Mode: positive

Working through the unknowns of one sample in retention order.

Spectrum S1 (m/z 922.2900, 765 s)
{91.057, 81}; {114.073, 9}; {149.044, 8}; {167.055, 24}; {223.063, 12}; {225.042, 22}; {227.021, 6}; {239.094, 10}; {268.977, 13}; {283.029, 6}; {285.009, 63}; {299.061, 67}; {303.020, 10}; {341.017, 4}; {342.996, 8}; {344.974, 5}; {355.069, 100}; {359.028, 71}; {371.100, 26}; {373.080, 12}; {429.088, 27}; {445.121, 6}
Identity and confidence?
Likely siloxane background ion.

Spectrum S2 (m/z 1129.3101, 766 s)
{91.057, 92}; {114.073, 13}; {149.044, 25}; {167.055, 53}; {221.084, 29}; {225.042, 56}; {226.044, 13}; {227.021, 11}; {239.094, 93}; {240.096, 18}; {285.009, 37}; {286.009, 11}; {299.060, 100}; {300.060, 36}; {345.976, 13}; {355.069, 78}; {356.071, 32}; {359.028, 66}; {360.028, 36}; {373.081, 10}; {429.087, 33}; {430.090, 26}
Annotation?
Likely siloxane background ion.

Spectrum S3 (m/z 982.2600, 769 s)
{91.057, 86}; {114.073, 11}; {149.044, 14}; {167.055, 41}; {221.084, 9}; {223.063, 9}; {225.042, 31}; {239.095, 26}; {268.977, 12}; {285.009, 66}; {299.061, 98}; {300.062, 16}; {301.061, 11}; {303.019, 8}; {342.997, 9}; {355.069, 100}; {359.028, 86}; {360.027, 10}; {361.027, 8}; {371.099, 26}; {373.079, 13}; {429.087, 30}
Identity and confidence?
Likely siloxane background ion.

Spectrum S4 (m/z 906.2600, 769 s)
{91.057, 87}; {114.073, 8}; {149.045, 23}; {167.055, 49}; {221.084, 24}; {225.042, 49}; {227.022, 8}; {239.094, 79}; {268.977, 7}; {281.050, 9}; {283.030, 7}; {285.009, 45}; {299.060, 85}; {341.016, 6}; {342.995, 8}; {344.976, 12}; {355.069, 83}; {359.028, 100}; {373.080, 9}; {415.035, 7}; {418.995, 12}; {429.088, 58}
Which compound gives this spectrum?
Likely siloxane background ion.

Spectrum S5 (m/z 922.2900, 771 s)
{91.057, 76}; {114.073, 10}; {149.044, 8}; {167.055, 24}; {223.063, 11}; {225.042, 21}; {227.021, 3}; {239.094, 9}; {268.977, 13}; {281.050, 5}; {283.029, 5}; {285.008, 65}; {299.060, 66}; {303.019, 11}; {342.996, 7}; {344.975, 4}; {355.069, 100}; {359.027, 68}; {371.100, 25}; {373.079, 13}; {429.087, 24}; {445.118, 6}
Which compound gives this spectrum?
Likely siloxane background ion.

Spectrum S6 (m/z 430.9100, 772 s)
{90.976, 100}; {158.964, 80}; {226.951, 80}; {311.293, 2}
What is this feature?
Likely inorganic or metal-containing ion.

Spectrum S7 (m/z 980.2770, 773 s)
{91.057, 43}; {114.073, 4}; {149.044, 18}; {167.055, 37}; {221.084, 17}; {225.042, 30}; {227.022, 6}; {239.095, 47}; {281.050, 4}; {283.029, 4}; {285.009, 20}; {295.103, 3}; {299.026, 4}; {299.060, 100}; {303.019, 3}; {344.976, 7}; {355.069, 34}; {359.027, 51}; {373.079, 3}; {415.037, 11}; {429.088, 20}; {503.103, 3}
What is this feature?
Likely siloxane background ion.

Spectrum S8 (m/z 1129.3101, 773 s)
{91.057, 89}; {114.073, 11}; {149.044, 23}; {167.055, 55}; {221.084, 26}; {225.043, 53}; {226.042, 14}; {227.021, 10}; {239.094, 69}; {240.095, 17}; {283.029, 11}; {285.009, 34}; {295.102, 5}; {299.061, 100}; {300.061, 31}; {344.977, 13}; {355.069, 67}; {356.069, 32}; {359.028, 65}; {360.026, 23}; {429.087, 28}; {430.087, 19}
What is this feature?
Likely siloxane background ion.

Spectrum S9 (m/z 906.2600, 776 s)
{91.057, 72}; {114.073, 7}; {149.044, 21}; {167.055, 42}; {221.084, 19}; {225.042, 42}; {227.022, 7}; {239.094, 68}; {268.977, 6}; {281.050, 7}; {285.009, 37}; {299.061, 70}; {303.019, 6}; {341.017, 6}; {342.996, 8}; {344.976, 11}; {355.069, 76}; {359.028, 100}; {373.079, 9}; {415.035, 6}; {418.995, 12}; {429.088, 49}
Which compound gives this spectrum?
Likely siloxane background ion.

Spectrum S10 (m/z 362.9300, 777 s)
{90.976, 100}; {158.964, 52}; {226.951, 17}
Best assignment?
Likely salt cluster ion: C2H9O10SNa6+.

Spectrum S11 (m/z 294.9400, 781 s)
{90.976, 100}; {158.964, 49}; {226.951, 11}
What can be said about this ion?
Likely inorganic or metal-containing ion.

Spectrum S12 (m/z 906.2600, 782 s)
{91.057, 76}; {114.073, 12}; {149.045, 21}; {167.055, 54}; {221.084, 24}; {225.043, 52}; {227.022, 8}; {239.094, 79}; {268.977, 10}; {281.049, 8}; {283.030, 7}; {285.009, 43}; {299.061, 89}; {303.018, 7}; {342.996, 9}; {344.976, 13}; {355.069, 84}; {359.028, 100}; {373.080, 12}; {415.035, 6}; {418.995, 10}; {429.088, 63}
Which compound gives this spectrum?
Likely siloxane background ion.

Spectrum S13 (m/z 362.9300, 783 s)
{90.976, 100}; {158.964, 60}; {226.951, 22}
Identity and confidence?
Likely salt cluster ion: C2H9O10SNa6+.

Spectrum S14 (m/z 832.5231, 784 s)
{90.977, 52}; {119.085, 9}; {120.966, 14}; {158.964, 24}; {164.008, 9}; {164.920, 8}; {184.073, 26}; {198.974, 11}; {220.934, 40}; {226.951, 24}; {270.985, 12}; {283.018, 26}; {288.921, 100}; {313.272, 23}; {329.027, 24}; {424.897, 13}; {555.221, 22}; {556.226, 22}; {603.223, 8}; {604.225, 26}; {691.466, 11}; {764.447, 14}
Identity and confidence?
Fragments with one fitting formula: 119.085 C9H11+. No confident formula. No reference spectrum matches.

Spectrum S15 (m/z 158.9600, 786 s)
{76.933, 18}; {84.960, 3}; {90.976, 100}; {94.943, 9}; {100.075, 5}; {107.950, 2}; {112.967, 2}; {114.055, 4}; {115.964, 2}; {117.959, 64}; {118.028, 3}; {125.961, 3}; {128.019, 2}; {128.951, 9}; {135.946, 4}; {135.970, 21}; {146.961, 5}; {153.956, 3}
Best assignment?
Likely inorganic or metal-containing ion.

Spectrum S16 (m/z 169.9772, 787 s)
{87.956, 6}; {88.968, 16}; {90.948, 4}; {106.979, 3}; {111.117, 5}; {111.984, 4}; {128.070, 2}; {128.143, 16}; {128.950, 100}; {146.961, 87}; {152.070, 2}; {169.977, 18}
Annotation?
Likely inorganic or metal-containing ion.

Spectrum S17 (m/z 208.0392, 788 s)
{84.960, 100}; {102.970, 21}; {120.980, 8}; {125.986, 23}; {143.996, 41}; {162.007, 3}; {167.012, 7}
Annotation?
Likely calcium adduct ion: CaC7H10N3O2+.

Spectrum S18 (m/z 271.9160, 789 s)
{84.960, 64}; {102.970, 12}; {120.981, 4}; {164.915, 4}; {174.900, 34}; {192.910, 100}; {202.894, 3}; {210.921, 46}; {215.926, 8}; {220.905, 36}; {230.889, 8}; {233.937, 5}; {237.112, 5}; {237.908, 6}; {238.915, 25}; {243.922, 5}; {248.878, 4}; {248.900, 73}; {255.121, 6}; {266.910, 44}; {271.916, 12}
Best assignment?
Likely inorganic or metal-containing ion.

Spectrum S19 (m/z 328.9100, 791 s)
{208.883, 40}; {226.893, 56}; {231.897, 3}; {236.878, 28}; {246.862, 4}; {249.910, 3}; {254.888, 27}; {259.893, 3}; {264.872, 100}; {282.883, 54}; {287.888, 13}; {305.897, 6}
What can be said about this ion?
Likely inorganic or metal-containing ion.

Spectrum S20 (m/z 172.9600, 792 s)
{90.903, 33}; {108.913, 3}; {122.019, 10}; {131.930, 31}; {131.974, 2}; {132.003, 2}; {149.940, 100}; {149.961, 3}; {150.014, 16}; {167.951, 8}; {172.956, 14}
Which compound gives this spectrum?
Likely inorganic or metal-containing ion.

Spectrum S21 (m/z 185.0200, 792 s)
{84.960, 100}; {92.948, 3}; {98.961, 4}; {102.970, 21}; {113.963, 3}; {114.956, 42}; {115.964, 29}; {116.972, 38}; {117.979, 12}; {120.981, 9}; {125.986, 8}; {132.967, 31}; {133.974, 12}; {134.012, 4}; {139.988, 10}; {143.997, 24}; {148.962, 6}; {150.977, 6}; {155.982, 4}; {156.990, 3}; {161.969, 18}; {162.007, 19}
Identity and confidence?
Likely inorganic or metal-containing ion.

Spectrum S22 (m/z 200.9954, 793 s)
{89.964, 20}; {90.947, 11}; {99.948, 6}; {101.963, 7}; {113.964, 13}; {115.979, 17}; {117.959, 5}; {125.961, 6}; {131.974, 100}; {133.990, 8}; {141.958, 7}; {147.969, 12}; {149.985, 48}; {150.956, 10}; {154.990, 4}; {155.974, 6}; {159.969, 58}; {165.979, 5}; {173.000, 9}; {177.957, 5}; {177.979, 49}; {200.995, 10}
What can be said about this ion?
Likely inorganic or metal-containing ion.
